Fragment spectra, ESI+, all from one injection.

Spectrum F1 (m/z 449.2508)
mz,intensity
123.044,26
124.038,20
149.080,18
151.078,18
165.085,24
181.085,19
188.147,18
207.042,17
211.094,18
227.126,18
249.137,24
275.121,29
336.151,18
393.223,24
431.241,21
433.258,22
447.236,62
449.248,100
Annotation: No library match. No confident formula. Neutral losses: H2O to 431.241. Elutes at 3.9 min.

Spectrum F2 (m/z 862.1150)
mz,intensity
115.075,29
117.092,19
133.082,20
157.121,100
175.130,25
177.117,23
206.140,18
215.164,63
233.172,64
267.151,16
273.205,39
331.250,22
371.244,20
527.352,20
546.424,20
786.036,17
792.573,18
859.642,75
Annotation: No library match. No confident formula. Fragments with one fitting formula: 117.092 C6H13O2+. Elutes at 9.4 min.

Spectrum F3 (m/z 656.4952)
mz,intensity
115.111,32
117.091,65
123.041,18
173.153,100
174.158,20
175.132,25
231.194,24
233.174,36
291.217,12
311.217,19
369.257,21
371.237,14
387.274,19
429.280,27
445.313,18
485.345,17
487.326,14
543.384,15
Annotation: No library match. No confident formula. Elutes at 8.8 min.

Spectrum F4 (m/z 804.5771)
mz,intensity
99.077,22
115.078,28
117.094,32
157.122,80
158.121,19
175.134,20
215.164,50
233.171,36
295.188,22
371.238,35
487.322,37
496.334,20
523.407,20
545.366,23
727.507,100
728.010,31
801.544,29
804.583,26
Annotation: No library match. No confident formula. Elutes at 9.2 min.

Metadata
Organism or sample type: Homo sapiens
Mass spectrometer: maXis
Preparation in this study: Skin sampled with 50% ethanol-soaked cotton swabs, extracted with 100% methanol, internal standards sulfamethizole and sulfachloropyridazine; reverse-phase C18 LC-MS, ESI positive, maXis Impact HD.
Sample metadata: side: Left; treatment: immunosuppressant therapy after organ transplant; material: hand skin swab; time: lab visit; extract: methanol 100%; method: reverse phase C18, ESI positive, maXis Impact HD; clinical group: transplant recipients, chronic illness
Title: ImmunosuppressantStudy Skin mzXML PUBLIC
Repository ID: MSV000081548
